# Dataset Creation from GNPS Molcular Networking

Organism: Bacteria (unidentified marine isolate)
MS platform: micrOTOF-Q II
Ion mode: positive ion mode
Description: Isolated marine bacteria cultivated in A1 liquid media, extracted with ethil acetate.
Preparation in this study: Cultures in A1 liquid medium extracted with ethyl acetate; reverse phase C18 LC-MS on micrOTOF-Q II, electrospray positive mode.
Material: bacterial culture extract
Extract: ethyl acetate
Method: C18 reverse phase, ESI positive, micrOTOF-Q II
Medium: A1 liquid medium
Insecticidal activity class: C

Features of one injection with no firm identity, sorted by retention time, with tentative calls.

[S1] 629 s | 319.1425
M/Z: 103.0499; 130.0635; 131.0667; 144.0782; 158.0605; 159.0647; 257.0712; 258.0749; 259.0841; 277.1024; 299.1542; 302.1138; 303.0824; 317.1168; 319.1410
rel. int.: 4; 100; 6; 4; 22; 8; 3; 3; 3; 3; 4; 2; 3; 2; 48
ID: Formula candidates: C12H23N4O4S+, score 0.13.

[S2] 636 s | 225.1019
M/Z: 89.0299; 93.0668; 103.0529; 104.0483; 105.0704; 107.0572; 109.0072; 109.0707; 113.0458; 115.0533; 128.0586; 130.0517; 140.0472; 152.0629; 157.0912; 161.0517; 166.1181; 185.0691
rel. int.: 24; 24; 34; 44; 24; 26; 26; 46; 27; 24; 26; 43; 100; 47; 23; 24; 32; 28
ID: Best ion formula, uncertain: C14H13N2O+. Some main peaks are unassigned, so the spectrum may be mixed.

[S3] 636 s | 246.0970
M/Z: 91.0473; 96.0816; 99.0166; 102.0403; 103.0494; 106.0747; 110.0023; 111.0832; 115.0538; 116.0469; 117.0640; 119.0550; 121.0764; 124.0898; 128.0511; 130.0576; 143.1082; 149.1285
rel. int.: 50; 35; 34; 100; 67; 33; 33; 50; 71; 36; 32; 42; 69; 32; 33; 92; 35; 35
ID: Low-mass fragments fit 117.0640 C4H9N2O2+, 103.0494 C3H7N2O2+.

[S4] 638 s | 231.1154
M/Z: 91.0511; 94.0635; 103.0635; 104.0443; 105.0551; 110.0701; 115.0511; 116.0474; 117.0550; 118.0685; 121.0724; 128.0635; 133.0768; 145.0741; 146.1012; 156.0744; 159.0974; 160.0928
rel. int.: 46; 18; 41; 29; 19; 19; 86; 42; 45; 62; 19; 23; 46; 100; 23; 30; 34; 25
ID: Unknown.

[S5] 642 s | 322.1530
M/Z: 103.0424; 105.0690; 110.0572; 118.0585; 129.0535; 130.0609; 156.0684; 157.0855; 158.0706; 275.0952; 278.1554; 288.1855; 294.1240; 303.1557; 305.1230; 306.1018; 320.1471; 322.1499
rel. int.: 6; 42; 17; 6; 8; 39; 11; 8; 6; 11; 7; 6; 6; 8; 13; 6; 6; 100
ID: Low-mass fragments fit 105.0690 C8H9+. Formula candidates: C17H21N3NaO2+, score 0.09.

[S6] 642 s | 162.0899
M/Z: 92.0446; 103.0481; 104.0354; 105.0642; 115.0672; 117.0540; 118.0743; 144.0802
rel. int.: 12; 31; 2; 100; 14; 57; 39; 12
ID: Low-mass fragments fit 144.0802 C10H10N+, 117.0540 C5H9O3+.

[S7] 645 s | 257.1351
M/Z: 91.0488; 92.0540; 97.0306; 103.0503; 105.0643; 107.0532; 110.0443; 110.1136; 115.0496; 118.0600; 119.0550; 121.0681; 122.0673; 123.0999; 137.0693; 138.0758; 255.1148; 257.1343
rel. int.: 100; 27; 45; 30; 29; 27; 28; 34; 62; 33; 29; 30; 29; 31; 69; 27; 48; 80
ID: Low-mass fragments fit 105.0643 C3H9N2O2+.

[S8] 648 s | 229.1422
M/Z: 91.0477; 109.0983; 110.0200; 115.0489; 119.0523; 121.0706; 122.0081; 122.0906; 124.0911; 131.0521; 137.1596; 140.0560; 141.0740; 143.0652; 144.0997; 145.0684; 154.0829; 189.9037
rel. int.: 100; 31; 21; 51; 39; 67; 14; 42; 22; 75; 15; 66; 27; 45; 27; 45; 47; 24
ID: Unknown.

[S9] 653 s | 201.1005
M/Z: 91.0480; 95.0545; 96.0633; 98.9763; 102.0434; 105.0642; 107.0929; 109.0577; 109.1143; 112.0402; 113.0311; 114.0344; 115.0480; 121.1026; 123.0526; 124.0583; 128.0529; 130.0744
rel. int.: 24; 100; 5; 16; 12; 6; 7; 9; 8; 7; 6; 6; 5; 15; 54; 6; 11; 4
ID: Precursor loses C6H6 to 123.0526.

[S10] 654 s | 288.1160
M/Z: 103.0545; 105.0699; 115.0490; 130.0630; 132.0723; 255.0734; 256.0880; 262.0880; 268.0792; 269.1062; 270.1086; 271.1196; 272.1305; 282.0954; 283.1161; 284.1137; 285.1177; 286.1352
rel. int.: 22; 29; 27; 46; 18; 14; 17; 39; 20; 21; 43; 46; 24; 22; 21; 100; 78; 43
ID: Precursor loses CH4O to 256.0880. Low-mass fragments fit 115.0490 C4H7N2O2+, 105.0699 C8H9+, 103.0545 C8H7+.

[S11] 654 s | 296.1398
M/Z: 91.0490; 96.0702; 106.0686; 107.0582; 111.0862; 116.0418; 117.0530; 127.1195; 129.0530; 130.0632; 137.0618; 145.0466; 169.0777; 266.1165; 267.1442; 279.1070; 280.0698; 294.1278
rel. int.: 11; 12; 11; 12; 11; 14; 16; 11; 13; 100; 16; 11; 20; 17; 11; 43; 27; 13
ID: Ion C17H18N3O2+, likely [M+H]+ of C17H17N3O2; structure open. Some main peaks are unassigned, so the spectrum may be mixed.

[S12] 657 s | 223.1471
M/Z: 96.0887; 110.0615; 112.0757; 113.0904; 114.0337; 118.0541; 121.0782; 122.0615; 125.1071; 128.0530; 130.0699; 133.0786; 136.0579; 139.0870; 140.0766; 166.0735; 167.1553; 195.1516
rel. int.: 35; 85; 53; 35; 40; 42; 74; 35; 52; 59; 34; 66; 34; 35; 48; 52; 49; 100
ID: The ion at 112.0757 would be the monomer if this is a proton-bound dimer. Precursor loses CO to 195.1516.

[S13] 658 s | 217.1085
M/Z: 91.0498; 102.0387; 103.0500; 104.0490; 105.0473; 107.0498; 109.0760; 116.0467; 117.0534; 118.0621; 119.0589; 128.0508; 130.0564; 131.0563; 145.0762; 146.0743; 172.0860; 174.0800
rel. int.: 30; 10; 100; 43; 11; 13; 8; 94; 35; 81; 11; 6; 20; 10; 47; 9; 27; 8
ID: Best ion formula, uncertain: C11H13N4O+. This spectrum alone may not be enough to confirm it. Some main peaks are unassigned, so the spectrum may be mixed.

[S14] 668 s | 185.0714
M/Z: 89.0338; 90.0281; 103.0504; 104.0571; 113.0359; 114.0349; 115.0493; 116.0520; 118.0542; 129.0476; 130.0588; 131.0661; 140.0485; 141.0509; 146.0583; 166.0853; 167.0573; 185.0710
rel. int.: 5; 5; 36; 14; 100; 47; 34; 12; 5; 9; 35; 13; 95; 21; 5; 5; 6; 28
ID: Best ion formula, uncertain: C11H9N2O+. This spectrum alone may not be enough to confirm it. Some main peaks are unassigned, so the spectrum may be mixed.

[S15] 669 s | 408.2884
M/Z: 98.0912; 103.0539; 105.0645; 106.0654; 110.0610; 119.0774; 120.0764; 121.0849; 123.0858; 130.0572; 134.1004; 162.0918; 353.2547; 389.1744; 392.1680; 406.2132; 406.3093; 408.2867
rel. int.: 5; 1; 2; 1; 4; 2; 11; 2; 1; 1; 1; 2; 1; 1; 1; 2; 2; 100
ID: Low-mass fragments fit 121.0849 C5H13O3+, 105.0645 C3H9N2O2+, 103.0539 C8H7+.
